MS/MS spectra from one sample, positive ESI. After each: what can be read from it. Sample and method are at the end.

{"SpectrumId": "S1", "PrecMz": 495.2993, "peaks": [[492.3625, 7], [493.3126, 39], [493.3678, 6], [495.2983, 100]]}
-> Tentative composition C33H39N2O2+. Observed at 9.0 min.

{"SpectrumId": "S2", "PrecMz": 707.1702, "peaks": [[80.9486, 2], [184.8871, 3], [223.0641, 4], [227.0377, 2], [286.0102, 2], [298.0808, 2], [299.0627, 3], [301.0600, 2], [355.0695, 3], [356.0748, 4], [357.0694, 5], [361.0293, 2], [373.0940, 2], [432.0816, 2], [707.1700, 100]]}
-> Reads as siloxane background ion. A better scan would help confirm this. Observed at 9.3 min.

{"SpectrumId": "S3", "PrecMz": 565.5680, "peaks": [[184.8884, 5], [281.2949, 19, "C18H37N2+"], [282.2780, 80, "C18H36NO+"], [283.2811, 26], [299.3021, 20], [300.3077, 5], [309.3255, 23, "C20H41N2+"], [310.3107, 100, "C20H40NO+"], [311.3164, 18], [327.3346, 21, "C20H43N2O+"], [328.3349, 9], [565.5675, 7, "C36H73N2O2+ (precursor)"]]}
-> [M+H]+ of C36H72N2O2; probably N-[2-(hexadecanoylamino)ethyl]octadecanamide, CCCCCCCCCCCCCCCCCC(=O)NCCNC(=O)CCCCCCCCCCCCCCC or a near isomer. Class: Fatty Acyls. Observed at 9.3 min.
Candidates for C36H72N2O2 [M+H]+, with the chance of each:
N-[2-(hexadecanoylamino)ethyl]octadecanamide, CCCCCCCCCCCCCCCCCC(=O)NCCNC(=O)CCCCCCCCCCCCCCC: 73%
something else: 27%

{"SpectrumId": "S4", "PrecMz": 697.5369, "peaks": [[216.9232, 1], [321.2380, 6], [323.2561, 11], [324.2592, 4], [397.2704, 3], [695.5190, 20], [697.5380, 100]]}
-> Ion C42H74NaO6+, likely [M+Na]+ of C42H74O6; structure open. Observed at 9.6 min.

{"SpectrumId": "S5", "PrecMz": 695.5219, "peaks": [[184.8875, 2], [321.2397, 31], [322.2437, 6], [323.2531, 5, "C18H36NaO3+"], [357.2767, 1], [397.2671, 1], [398.2735, 2], [625.4311, 1], [695.5229, 100, "C42H72NaO6+ (precursor)"]]}
-> [M+Na]+ of C42H72O6; a weak lead is CCCCCCCCC=CCCCCCCCC(=O)OC1CCC2(C)C(C1)CC(O)C1C2CC(O)C2(C)C(C(C)CCC(=O)O)CCC12 or something close to it. Another ion of the same compound would help confirm this. Observed at 9.6 min.

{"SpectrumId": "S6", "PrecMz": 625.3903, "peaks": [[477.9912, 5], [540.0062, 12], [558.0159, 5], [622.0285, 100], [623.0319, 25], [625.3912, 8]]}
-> Tentative composition C32H58NaO10+. Another ion of the same compound would help confirm this. Much of the strong signal is not assigned to this ion. Observed at 10.3 min.

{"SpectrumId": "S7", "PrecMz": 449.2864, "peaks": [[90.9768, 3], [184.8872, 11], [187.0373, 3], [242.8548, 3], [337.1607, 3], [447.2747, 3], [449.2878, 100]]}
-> Tentative composition C24H42NaO6+. Another ion of the same compound would help confirm this. Observed at 10.3 min.

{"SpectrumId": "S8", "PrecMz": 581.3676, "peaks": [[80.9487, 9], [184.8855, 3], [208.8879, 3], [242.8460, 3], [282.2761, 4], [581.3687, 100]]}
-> Tentative composition C32H53O9+. A better scan would help confirm this. Observed at 10.3 min.

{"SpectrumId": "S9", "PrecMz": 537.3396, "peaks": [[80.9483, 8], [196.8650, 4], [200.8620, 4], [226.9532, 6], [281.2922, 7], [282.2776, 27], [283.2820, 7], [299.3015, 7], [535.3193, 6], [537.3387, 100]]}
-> Tentative composition C28H50NaO8+. Another ion of the same compound would help confirm this. Observed at 10.5 min.

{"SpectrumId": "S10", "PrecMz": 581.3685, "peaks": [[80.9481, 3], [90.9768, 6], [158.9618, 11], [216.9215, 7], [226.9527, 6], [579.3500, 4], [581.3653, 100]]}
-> Tentative composition C30H54NaO9+. Another ion of the same compound would help confirm this. Observed at 11.0 min.

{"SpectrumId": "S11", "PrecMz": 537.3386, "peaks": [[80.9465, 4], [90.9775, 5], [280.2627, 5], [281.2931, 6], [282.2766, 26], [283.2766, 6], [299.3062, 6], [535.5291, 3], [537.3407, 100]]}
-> Tentative composition C28H50NaO8+. Another ion of the same compound would help confirm this. Observed at 11.1 min.

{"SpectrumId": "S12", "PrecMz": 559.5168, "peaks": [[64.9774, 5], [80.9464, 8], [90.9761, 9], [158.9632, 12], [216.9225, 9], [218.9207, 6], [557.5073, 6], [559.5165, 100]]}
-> Reads as inorganic or metal-containing ion. Observed at 11.2 min.

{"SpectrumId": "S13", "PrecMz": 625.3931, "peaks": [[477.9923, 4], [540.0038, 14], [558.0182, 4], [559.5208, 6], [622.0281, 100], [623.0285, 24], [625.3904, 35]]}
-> Tentative composition C32H58NaO10+. Another ion of the same compound would help confirm this. Much of the strong signal is not assigned to this ion. Observed at 11.3 min.

{"SpectrumId": "S14", "PrecMz": 537.5349, "peaks": [[281.2949, 16, "C18H37N2+"], [282.2790, 100, "C18H36NO+"], [283.2825, 21], [299.3047, 20, "C18H39N2O+"], [300.3088, 6]]}
-> [M+H]+ of C34H68N2O2; a weak lead is N-[2-(hexadecanoylamino)ethyl]hexadecanamide, CCCCCCCCCCCCCCCC(=O)NCCNC(=O)CCCCCCCCCCCCCCC or something close to it. Observed at 11.3 min.
Candidates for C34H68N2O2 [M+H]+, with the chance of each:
N-[2-(hexadecanoylamino)ethyl]hexadecanamide, CCCCCCCCCCCCCCCC(=O)NCCNC(=O)CCCCCCCCCCCCCCC: 68%
something else: 32%

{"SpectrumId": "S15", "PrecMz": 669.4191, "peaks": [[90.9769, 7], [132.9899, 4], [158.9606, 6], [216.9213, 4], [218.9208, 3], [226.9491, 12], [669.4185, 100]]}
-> Tentative composition C34H62NaO11+. Another ion of the same compound would help confirm this. Observed at 11.6 min.

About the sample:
Sample origin: Homo sapiens
MS platform: maXis
Study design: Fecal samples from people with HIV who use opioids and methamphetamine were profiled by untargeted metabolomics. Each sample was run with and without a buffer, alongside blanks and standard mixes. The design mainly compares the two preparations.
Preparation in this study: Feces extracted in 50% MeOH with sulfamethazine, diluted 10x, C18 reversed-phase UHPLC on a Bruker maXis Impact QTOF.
Sample metadata: treatment: with buffer; material: feces; extract: 50% methanol; method: C18 RP-UHPLC, Bruker maXis Impact; clinical group: HIV infection with opioid and methamphetamine addiction
Project: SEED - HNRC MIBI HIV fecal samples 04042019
Tags: CMI, SEED, HIV, fecal, Human
